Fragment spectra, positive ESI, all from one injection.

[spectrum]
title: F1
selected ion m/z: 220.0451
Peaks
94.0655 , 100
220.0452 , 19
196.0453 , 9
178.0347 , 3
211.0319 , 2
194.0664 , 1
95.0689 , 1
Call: Tentative formulas, best first: C7H10NO7+, score 0.86. The first would be C7H9NO7 as [M+H]+. Collision energy 27.5.

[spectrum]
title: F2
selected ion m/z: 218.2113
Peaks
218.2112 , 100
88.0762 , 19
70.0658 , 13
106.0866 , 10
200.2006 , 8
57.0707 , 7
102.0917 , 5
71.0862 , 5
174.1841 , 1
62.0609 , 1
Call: [M+H]+ of C12H27NO2; best candidate, uncertain: 2-[2-hydroxyethyl(octyl)amino]ethanol, CCCCCCCCN(CCO)CCO. Likely class: Organonitrogen compounds. Confidence 0.60. Collision energy 27.5.
Assigned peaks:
  218.2112 = C12H28NO2+ precursor
  200.2006 = C12H26NO+
  106.0866 = C4H12NO2+
  102.0917 = C5H12NO+
  88.0762 = C4H10NO+
  71.0862 = C5H11+
  70.0658 = C4H8N+
  57.0707 = C4H9+
Structure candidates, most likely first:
  2-[2-hydroxyethyl(octyl)amino]ethanol, CCCCCCCCN(CCO)CCO as [M+H]+, p=60%
  Dodecanoic acid, CCCCCCCCCCCC(=O)O as [M+NH4]+, p=7%
  something else, p=33%

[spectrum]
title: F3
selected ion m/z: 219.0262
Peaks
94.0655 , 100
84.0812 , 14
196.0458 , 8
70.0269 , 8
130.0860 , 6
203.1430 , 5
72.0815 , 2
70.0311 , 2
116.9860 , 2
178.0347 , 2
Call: Not annotated. Collision energy 27.5.

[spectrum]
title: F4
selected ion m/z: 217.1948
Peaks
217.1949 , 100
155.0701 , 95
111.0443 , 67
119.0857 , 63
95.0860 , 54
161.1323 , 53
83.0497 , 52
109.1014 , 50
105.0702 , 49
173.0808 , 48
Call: Tentative composition C16H25+. Confidence 0.81. Collision energy 27.5.
Assigned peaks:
  217.1949 = C16H25+ precursor
  161.1323 = C12H17+
  119.0857 = C9H11+
  109.1014 = C8H13+
  105.0702 = C8H9+
  95.0860 = C7H11+

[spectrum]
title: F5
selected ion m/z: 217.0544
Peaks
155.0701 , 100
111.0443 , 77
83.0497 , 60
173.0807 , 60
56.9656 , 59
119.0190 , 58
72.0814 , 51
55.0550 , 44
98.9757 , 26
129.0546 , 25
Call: By mass alone: 155.0701 C8H11O3+, 129.0546 C6H9O3+, 111.0443 C6H7O2+, 83.0497 C5H7O+. Collision energy 27.5.

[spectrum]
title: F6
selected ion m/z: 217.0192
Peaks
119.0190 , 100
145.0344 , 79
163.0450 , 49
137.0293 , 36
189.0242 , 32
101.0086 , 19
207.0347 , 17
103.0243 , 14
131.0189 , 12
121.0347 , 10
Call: Neutral losses: CO to 189.0242, C3H2O3 to 131.0189. Collision energy 27.5.

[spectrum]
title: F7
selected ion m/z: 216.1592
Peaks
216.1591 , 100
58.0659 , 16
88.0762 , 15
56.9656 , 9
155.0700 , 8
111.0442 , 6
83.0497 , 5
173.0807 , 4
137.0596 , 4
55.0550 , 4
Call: Likely formula C11H21NO3 ([M+H]+, ion C11H22NO3+). Confidence 0.74. Collision energy 27.5.
Assigned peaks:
  216.1591 = C11H22NO3+ precursor
  111.0442 = C6H7O2+
  88.0762 = C4H10NO+
  83.0497 = C5H7O+
  58.0659 = C3H8N+
  55.0550 = C4H7+

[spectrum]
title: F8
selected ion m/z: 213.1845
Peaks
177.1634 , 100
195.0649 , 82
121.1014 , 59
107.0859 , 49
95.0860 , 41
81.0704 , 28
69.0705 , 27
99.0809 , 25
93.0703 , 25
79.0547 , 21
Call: Likely formula C13H24O2 ([M+H]+, ion C13H25O2+). Confidence 0.85. Collision energy 27.5.
Assigned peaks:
  177.1634 = C13H21+
  107.0859 = C8H11+
  99.0809 = C6H11O+
  95.0860 = C7H11+
  93.0703 = C7H9+
  81.0704 = C6H9+
  79.0547 = C6H7+
  69.0705 = C5H9+

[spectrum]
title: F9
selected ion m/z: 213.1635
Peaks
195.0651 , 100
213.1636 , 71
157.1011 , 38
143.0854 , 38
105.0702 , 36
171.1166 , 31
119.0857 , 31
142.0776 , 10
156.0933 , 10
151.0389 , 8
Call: Ion formula C16H21+; adduct and structure open. Confidence 1.00. Collision energy 27.5.
Assigned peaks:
  213.1636 = C16H21+ precursor
  171.1166 = C13H15+
  157.1011 = C12H13+
  143.0854 = C11H11+
  119.0857 = C9H11+
  105.0702 = C8H9+

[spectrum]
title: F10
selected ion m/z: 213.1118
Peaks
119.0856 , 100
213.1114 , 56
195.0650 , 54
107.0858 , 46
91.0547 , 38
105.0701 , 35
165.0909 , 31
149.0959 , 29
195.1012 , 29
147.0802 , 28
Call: Likely formula C11H16O4 ([M+H]+, ion C11H17O4+). Confidence 0.89. Collision energy 27.5.
Assigned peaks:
  213.1114 = C11H17O4+ precursor
  195.1012 = C11H15O3+
  165.0909 = C10H13O2+
  149.0959 = C10H13O+
  147.0802 = C10H11O+
  119.0856 = C9H11+
  107.0858 = C8H11+
  105.0701 = C8H9+
  91.0547 = C7H7+

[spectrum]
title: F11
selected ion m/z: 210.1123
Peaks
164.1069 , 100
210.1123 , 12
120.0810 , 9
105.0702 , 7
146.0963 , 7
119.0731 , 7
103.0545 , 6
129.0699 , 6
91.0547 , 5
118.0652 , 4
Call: [M+H]+ of C11H15NO3; best candidate, uncertain: 2-(2-hydroxyethylamino)-3-phenylpropanoic acid, O=C(O)C(Cc1ccccc1)NCCO. Likely class: Carboxylic acids and derivatives. Confidence 0.66. Collision energy 27.5.
Assigned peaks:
  210.1123 = C11H16NO3+ precursor
  164.1069 = C10H14NO+
  146.0963 = C10H12N+
  129.0699 = C10H9+
  120.0810 = C8H10N+
  105.0702 = C8H9+
  103.0545 = C8H7+
  91.0547 = C7H7+
Structure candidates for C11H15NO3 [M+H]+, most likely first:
  2-(2-hydroxyethylamino)-3-phenylpropanoic acid, O=C(O)C(Cc1ccccc1)NCCO, p=66%
  something else, p=34%

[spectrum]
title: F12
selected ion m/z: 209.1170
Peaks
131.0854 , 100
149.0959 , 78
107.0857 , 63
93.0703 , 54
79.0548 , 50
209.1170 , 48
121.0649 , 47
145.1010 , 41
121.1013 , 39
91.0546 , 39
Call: Tentatively 12-hydroxyjasmonic acid, O=C(O)CC1CCC(=O)C1CC=CCCO or a related isomer (C12H18O4, [M+H-H2O]+). Confidence 0.63. Collision energy 27.5.
Assigned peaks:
  209.1170 = C12H17O3+ precursor
  149.0959 = C10H13O+
  145.1010 = C11H13+
  131.0854 = C10H11+
  121.1013 = C9H13+
  121.0649 = C8H9O+
  107.0857 = C8H11+
  93.0703 = C7H9+
  91.0546 = C7H7+
  79.0548 = C6H7+
Structure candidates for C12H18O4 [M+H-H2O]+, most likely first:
  12-hydroxyjasmonic acid, O=C(O)CC1CCC(=O)C1CC=CCCO, p=22%
  4'-hydroxyjasmonic acid, CC(O)C=CCC1C(=O)CCC1CC(=O)O, p=6%
  something else, p=72%

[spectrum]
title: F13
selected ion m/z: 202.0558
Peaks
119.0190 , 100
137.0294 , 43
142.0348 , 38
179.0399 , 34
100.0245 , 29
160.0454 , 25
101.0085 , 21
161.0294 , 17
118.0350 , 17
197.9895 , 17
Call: Neutral losses: C2H2O to 160.0454, C2H4O2 to 142.0348. Collision energy 27.5.

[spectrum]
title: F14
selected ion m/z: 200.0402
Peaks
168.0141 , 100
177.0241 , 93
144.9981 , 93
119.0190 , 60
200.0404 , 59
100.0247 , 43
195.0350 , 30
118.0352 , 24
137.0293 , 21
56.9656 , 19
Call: Neutral losses: CH4O to 168.0141. Collision energy 27.5.

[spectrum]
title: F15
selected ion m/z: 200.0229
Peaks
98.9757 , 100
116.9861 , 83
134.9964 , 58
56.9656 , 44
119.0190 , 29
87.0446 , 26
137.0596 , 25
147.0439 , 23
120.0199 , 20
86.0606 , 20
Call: Reads as calcium adduct ion (CaC6H10NO4+). Confidence 0.69. Collision energy 27.5.

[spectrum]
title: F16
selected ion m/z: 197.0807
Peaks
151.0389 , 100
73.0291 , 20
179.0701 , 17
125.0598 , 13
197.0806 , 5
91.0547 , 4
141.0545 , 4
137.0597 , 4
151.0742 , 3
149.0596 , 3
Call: [M+H]+ of C10H12O4; best candidate, uncertain: beta-Hydroxypropiovanillone, COc1cc(C(=O)CCO)ccc1O. Likely class: Organooxygen compounds. Confidence 0.57. Collision energy 27.5.
Assigned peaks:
  197.0806 = C10H13O4+ precursor
  179.0701 = C10H11O3+
  151.0389 = C8H7O3+
  125.0598 = C7H9O2+
  73.0291 = C3H5O2+
Structure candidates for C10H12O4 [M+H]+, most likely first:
  beta-Hydroxypropiovanillone, COc1cc(C(=O)CCO)ccc1O, p=57%
  3-hydroxy-1-(3-hydroxy-4-methoxyphenyl)propan-1-one, COc1ccc(C(=O)CCO)cc1O, p=3%
  something else, p=40%

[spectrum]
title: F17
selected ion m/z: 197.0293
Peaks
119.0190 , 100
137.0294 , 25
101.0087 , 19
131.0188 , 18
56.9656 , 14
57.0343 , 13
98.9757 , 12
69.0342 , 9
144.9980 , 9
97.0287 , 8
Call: Not annotated. Collision energy 27.5.

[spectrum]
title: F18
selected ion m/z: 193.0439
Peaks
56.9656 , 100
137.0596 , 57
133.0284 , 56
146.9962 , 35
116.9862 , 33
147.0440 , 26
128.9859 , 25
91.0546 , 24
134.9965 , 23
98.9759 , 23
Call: By mass alone: 91.0546 C7H7+. Often a marker: 91.0546 (benzyl or tropylium); isomers are possible. Collision energy 27.5.

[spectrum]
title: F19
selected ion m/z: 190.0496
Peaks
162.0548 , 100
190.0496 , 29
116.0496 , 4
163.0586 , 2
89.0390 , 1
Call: [M+H]+ of C10H7NO3; best candidate, uncertain: Kynurenic acid, O=C(O)c1cc(=O)c2ccccc2[nH]1. Confidence 0.65. Collision energy 27.5.
Assigned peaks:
  190.0496 = C10H8NO3+ precursor
  162.0548 = C9H8NO2+
  116.0496 = C8H6N+
Structure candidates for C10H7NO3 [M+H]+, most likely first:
  Kynurenic acid, O=C(O)c1cc(=O)c2ccccc2[nH]1, p=65%
  8-hydroxy-2-quinolinecarboxylic acid, O=C(O)c1ccc2cccc(O)c2n1, p=5%
  something else, p=30%

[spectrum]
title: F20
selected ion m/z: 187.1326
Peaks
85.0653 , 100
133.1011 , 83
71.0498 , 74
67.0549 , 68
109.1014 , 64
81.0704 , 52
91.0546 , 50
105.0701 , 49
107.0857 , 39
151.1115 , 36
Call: Likely formula C10H18O3 ([M+H]+, ion C10H19O3+). Confidence 0.82. Collision energy 27.5.
Assigned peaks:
  151.1115 = C10H15O+
  133.1011 = C10H13+
  109.1014 = C8H13+
  107.0857 = C8H11+
  105.0701 = C8H9+
  91.0546 = C7H7+
  85.0653 = C5H9O+
  81.0704 = C6H9+
  71.0498 = C4H7O+
  67.0549 = C5H7+

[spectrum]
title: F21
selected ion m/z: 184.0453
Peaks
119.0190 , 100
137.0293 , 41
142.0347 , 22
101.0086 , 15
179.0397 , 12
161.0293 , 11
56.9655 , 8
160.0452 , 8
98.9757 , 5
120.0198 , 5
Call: Reads as magnesium adduct ion (MgC6H10NO4+). Confidence 0.63. Collision energy 27.5.

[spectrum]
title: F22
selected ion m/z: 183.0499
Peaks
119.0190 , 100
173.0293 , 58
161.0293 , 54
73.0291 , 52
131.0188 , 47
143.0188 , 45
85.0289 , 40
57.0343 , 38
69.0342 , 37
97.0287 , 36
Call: By mass alone: 85.0289 C4H5O2+. Collision energy 27.5.

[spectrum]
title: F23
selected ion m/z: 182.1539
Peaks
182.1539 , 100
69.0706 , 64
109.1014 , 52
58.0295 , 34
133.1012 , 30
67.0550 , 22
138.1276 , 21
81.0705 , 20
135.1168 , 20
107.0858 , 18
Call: Likely formula C11H19NO ([M+H]+, ion C11H20NO+). Confidence 0.84. Collision energy 27.5.
Assigned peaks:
  182.1539 = C11H20NO+ precursor
  138.1276 = C9H16N+
  135.1168 = C10H15+
  133.1012 = C10H13+
  109.1014 = C8H13+
  107.0858 = C8H11+
  81.0705 = C6H9+
  69.0706 = C5H9+
  67.0550 = C5H7+
  58.0295 = C2H4NO+

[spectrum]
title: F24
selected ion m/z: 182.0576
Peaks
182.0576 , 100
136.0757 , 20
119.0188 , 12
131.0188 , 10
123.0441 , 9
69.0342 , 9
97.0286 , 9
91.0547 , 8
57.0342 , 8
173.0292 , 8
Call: By mass alone: 123.0441 C7H7O2+, 97.0286 C5H5O2+, 91.0547 C7H7+. Often a marker: 91.0547 (benzyl or tropylium); isomers are possible. Collision energy 27.5.

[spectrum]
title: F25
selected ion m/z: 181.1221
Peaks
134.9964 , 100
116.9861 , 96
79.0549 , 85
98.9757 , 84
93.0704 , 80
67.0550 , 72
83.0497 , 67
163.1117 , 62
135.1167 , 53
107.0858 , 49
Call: Likely formula C11H16O2 ([M+H]+, ion C11H17O2+). Confidence 0.74. Collision energy 27.5.
Assigned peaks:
  163.1117 = C11H15O+
  135.1167 = C10H15+
  107.0858 = C8H11+
  93.0704 = C7H9+
  83.0497 = C5H7O+
  79.0549 = C6H7+
  67.0550 = C5H7+
Structure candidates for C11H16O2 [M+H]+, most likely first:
  Dihydroactinidiolide, CC1(C)CCCC2(C)OC(=O)C=C12, p=9%
  4-(4-methylpent-3-enyl)-2,3-dihydropyran-6-one, CC(C)=CCCC1=CC(=O)OCC1, p=7%
  3-hexyl-5-methylidenefuran-2-one, C=C1C=C(CCCCCC)C(=O)O1, p=5%
  something else, p=79%

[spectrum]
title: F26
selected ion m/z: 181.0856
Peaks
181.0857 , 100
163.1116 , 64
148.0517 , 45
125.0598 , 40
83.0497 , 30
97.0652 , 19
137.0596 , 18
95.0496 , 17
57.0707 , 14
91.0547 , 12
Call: Ion formula C10H13O3+; adduct and structure open. Confidence 0.99. Collision energy 27.5.
Assigned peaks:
  181.0857 = C10H13O3+ precursor
  148.0517 = C9H8O2+•
  137.0596 = C8H9O2+
  125.0598 = C7H9O2+
  97.0652 = C6H9O+
  95.0496 = C6H7O+
  91.0547 = C7H7+
  83.0497 = C5H7O+
  57.0707 = C4H9+

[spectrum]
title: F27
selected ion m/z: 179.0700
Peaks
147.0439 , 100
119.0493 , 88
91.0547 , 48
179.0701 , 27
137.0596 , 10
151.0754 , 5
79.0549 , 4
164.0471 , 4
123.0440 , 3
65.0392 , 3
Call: [M+H]+ of C10H10O3; best candidate, uncertain: Methyl 4-hydroxycinnamate, COC(=O)C=Cc1ccc(O)cc1. Confidence 0.67. Collision energy 27.5.
Assigned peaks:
  179.0701 = C10H11O3+ precursor
  151.0754 = C9H11O2+
  147.0439 = C9H7O2+
  137.0596 = C8H9O2+
  119.0493 = C8H7O+
  91.0547 = C7H7+
  79.0549 = C6H7+
Structure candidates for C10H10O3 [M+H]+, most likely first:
  Methyl 4-hydroxycinnamate, COC(=O)C=Cc1ccc(O)cc1, p=67%
  something else, p=33%

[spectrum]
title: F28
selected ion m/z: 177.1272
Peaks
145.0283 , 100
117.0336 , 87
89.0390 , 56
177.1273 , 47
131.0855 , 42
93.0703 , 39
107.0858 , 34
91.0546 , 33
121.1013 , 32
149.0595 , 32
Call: Ion formula C12H17O+; adduct and structure open. Confidence 1.00. Collision energy 27.5.
Assigned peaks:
  177.1273 = C12H17O+ precursor
  131.0855 = C10H11+
  121.1013 = C9H13+
  107.0858 = C8H11+
  93.0703 = C7H9+
  91.0546 = C7H7+
  89.0390 = C7H5+

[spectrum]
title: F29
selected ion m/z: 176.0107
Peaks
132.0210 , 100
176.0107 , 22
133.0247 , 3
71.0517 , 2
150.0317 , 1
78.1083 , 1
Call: Tentative formulas, best first: C6H7ClNO3+, score 0.35. Neutral losses: CO2 to 132.0210. Collision energy 27.5.

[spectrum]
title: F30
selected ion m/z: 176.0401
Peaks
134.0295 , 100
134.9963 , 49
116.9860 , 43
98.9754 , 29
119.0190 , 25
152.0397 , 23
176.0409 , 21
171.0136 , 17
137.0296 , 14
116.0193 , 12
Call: Neutral losses: C2H2O to 134.0295, C2H4O2 to 116.0193. Collision energy 27.5.

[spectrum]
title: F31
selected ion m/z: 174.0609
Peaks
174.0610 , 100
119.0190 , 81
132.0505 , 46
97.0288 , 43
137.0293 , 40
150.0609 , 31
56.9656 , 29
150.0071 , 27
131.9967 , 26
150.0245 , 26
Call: Neutral losses: C2H2O to 132.0505. Collision energy 27.5.

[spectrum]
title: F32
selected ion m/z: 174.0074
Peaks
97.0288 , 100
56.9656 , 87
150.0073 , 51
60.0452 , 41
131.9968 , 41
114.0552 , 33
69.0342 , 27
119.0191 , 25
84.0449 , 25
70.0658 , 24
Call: Neutral losses: C2H2O to 131.9968. By mass alone: 97.0288 C5H5O2+. Collision energy 27.5.

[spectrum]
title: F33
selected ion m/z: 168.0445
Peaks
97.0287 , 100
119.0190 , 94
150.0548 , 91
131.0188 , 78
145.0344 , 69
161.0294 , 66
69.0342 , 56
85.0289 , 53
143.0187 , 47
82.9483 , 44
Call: Unknown. Collision energy 27.5.

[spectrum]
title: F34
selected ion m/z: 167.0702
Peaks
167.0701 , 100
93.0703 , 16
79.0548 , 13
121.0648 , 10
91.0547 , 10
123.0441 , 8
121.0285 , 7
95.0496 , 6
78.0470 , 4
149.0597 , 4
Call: Likely formula C9H10O3 ([M+H]+, ion C9H11O3+). Confidence 0.80. Collision energy 27.5.
Assigned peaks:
  167.0701 = C9H11O3+ precursor
  149.0597 = C9H9O2+
  123.0441 = C7H7O2+
  121.0648 = C8H9O+
  121.0285 = C7H5O2+
  95.0496 = C6H7O+
  93.0703 = C7H9+
  91.0547 = C7H7+
  79.0548 = C6H7+
  78.0470 = C6H6+•
